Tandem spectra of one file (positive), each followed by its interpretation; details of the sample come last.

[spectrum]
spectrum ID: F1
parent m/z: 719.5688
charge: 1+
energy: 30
63.9235=6
92.1052=15
184.0731=100 C5H15NO4P+
205.8054=7
328.7338=8
525.7653=8
629.9081=8
Annotation: C39H80N2O7P+; most likely C39H79N2O7P as [M+H]+. No structure assigned. (p = 0.77). It comes off at 159 s.

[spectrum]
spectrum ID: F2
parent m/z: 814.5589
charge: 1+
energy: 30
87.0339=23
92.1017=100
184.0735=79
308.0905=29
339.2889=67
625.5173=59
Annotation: Best ion formula, uncertain: C44H81NO10P+. It comes off at 160 s.

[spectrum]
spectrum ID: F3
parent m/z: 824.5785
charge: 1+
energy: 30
63.0007=10
86.0970=21 C5H12N+
92.1036=26
146.9820=10 C2H5NaO4P+
184.0733=100
214.8469=11
372.7961=12
539.2897=13
641.5103=31
719.2519=14
Annotation: Best ion formula, uncertain: C44H84NNaO9P+. Class: Glycerophospholipids. This ion alone may not settle the call. (p = 0.84). It comes off at 161 s.

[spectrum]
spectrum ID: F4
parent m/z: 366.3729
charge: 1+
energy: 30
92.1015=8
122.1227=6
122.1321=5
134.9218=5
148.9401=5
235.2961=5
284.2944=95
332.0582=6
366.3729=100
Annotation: Best ion formula, uncertain: C24H48NO+. It comes off at 162 s.

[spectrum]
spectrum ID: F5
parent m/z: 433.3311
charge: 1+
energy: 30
57.0707=46 C4H9+
59.0612=52
71.0863=100 C5H11+
85.1018=74 C6H13+
92.1049=16
97.0600=11
149.0228=62 C8H5O3+
154.0668=12
335.7528=14
380.4611=11
Annotation: C27H45O4+; most likely C27H44O4 as [M+H]+. No structure assigned. Class: Benzene and substituted derivatives. A better scan would help confirm this. (p = 0.85). It comes off at 162 s.
Structure candidates for C27H44O4 [M+H]+, most likely first: 12% CC(C)CCCCCCCOC(=O)c1ccccc1C(=O)OCCCCCCC(C)C; 8% 2-O-decyl 1-O-nonyl benzene-1,2-dicarboxylate, CCCCCCCCCCOC(=O)c1ccccc1C(=O)OCCCCCCCCC; 80% not listed

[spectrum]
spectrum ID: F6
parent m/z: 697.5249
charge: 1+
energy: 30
59.0613=8 C2H7N2+
86.0971=30 C5H12N+
92.1034=12
139.8784=6
146.9815=39
471.0311=6
514.4591=100
638.4522=44 C34H66NNaO6P+ (loss of C3H9N)
Annotation: The ion is C37H75N2NaO6P+. Class: Sphingolipids. (p = 0.99). It comes off at 162 s.

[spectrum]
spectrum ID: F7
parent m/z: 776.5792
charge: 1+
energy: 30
60.0815=4 C3H10N+
76.8995=3
86.0969=9 C5H12N+
92.1048=3
140.0533=3
184.0732=100 C5H15NO4P+
202.9677=3
261.8384=3
554.9114=3
574.4455=3
Annotation: Likely the lipid PC 34:1;O (C42H82NO9P, [M+H]+). (p = 0.72). It comes off at 163 s.

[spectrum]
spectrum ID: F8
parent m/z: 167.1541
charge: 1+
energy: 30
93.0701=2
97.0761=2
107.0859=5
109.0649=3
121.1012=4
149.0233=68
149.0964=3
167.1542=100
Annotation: Best ion formula, uncertain: C10H19N2+. This spectrum alone may not be enough to confirm it. The spectrum may be mixed. It comes off at 163 s.

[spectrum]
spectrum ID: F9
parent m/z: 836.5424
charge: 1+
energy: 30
67.0550=57 C5H7+
81.0705=49 C6H9+
93.0703=33 C7H9+
95.0859=72 C7H11+
105.0704=33 C8H9+
107.0855=28 C8H11+
119.0858=29 C9H11+
184.0733=58 C5H15NO4P+
365.3039=85
651.5316=100
Annotation: The ion is C46H79NO10P+. Class: Glycerophospholipids. (p = 0.98). It comes off at 164 s.

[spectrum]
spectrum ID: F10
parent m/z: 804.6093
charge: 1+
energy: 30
59.0614=2
86.0968=7 C5H12N+
92.1028=5
101.8683=2
124.9994=2
162.9360=2
184.0732=100 C5H15NO4P+
289.8517=2
372.1900=2
394.2181=2
Annotation: C44H87NO9P+; most likely C44H86NO9P as [M+H]+. No structure assigned. Class: Glycerophospholipids. (p = 0.72). It comes off at 164 s.

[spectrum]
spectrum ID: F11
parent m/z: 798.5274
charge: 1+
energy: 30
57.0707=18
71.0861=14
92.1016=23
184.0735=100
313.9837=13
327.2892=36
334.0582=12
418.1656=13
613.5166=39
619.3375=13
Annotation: C43H77NO10P+; most likely C43H76NO10P as [M+H]+. No structure assigned. It comes off at 165 s.

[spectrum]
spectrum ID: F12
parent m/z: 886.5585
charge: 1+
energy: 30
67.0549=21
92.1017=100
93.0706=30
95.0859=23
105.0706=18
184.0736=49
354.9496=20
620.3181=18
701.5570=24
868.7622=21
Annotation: Best ion formula, uncertain: C50H81NO10P+. It comes off at 166 s.

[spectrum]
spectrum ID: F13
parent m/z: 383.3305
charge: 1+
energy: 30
81.0703=9 C6H9+
92.1003=7
92.1061=7
95.0860=9 C7H11+
135.1171=5 C10H15+
161.0964=7 C11H13O+
163.1474=7
175.1113=8
247.2424=20 C18H31+
383.3304=100 C27H43O+ precursor
Annotation: C27H43O+; most likely C27H42O as [M+H]+. No structure assigned. Class: Steroids and steroid derivatives. (p = 0.78). It comes off at 167 s.
Structure candidates for C27H42O [M+H]+, most likely first: 30% CC(C)CCCC(C)C1CCC2C3=CC=C4CC(=O)CCC4(C)C3CCC21C; 70% not listed

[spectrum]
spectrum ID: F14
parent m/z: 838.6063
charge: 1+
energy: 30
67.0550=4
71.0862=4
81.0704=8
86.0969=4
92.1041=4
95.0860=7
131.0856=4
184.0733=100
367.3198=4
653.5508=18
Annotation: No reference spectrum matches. No formula scored well. By mass alone: 95.0860 C7H11+, 81.0704 C6H9+. It comes off at 168 s.

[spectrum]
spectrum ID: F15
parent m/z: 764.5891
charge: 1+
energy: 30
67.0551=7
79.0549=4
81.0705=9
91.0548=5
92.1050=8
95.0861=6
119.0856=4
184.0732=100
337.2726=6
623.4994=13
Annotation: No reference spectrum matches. No formula scored well. By mass alone: 95.0861 C7H11+, 81.0705 C6H9+. It comes off at 172 s.

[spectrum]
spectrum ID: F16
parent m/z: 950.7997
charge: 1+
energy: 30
67.0549=20 C5H7+
81.0706=51 C6H9+
92.1058=20
95.0859=37 C7H11+
109.1016=29 C8H13+
135.1167=18 C10H15+
263.2373=17 C18H31O+
337.2740=30 C21H37O3+
599.5035=100
879.7402=51
Annotation: Best ion formula, uncertain: C57H108NO9+. (p = 0.75). It comes off at 173 s.

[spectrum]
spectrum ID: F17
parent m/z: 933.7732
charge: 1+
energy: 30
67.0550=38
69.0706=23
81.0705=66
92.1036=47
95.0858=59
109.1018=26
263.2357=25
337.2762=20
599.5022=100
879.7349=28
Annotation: Best ion formula, uncertain: C57H105O9+. It comes off at 173 s.

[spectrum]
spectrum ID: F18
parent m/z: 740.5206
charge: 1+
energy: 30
57.0708=42 C4H9+
71.0863=37 C5H11+
81.0705=38 C6H9+
91.0545=29 C7H7+
95.0861=53 C7H11+
109.1015=27 C8H13+
119.0854=27 C9H11+
184.0737=31 C5H15NO4P+
313.2733=100
599.5026=98
Annotation: The ion is C41H75NO8P+. Class: Glycerophospholipids. (p = 1.00). It comes off at 176 s.

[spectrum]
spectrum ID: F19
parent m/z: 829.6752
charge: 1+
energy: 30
81.9099=2
86.0969=7 C5H12N+
92.0989=5
92.1049=9
124.9998=3
184.0733=100 C5H15NO4P+
261.2357=2
349.9836=3
440.8694=2
701.8191=2
Annotation: Best ion formula, uncertain: C47H94N2O7P+. (p = 0.64). It comes off at 176 s.

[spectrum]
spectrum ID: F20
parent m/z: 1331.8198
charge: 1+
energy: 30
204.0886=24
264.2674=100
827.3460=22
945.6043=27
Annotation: Best ion formula, uncertain: C68H119N2O23+. It comes off at 176 s.

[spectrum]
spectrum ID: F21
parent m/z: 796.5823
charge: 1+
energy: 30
60.0816=2
86.0970=7 C5H12N+
92.1019=1
124.9997=3
162.9552=1
184.0732=100 C5H15NO4P+
Annotation: Best ion formula, uncertain: C45H83NO8P+. Class: Glycerophospholipids. (p = 0.88). It comes off at 177 s.

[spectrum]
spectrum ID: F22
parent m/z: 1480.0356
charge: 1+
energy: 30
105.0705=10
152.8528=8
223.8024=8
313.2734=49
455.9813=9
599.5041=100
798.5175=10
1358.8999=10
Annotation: Best ion formula, uncertain: C82H149N2O16P2+. This ion alone may not settle the call. Much of the strong signal is not assigned to this ion. It comes off at 177 s.

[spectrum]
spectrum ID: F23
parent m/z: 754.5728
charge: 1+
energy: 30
59.0612=9
95.0860=10 C7H11+
142.1725=8
161.8897=7
184.0732=100 C5H15NO4P+
210.8292=7
577.9743=9
Annotation: Best ion formula, uncertain: C43H81NO7P+. (p = 0.59). It comes off at 177 s.

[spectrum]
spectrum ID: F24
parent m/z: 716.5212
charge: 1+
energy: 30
57.0707=13 C4H9+
67.0550=16 C5H7+
71.0864=12 C5H11+
81.0705=28 C6H9+
83.0861=10 C6H11+
95.0860=23 C7H11+
109.1014=13 C8H13+
123.1169=10 C9H15+
184.0732=36 C5H15NO4P+
575.5030=100
Annotation: The ion is C39H75NO8P+. (p = 1.00). It comes off at 178 s.

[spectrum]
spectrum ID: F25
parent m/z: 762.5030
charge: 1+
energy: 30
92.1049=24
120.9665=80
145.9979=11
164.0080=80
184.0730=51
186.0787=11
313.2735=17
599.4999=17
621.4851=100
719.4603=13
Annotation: Best ion formula, uncertain: C41H74NNaO8P+. It comes off at 178 s.

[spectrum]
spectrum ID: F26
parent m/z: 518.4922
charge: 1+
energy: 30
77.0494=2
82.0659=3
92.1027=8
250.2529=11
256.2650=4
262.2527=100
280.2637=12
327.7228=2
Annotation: The ion is C34H64NO2+. It comes off at 178 s.

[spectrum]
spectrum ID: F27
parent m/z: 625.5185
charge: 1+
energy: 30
67.0552=55 C5H7+
69.0706=79 C5H9+
79.0547=56 C6H7+
81.0705=76 C6H9+
83.0859=71 C6H11+
91.0547=71 C7H7+
93.0703=81 C7H9+
95.0859=100 C7H11+
133.1012=55 C10H13+
339.2886=87
Annotation: C41H69O4+; most likely C41H70O5 as [M+H-H2O]+. No structure assigned. Class: Glycerolipids. (p = 0.88). It comes off at 179 s.

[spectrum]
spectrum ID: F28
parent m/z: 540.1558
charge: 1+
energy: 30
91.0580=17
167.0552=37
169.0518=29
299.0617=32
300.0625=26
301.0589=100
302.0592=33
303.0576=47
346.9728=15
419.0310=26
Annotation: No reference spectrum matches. No formula scored well. By mass alone: 169.0518 C9H5N4+. It comes off at 180 s.

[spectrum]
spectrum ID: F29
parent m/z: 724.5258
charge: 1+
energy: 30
67.0550=49 C5H7+
81.0706=55 C6H9+
91.0548=53 C7H7+
93.0704=52 C7H9+
95.0860=63 C7H11+
119.0858=53 C9H11+
121.1013=40 C9H13+
266.2840=54
361.2733=100
364.2603=62
Annotation: The ion is C41H75NO7P+. Class: Glycerophospholipids. (p = 1.00). It comes off at 180 s.

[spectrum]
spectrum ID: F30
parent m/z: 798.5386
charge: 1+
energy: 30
60.0815=2
86.0971=16 C5H12N+
92.1035=7
124.9997=3
162.9556=13 C2H5KO4P+
184.0733=100
185.0774=5
186.0784=3
577.5168=1
739.4584=3
Annotation: C42H82KNO8P+; most likely C42H82NO8P as [M+K]+. No structure assigned. Class: Glycerophospholipids. A better scan would help confirm this. (p = 0.82). It comes off at 181 s.

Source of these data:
Organism: Homo sapiens
Mass spectrometer: Thermo Q Exactive Orbitrap
Method: lipidomics, positive mode
Material: cultured CD34+-derived reticulocytes
Extract: MeOH:MeCN:H2O (5:3:2)
Study: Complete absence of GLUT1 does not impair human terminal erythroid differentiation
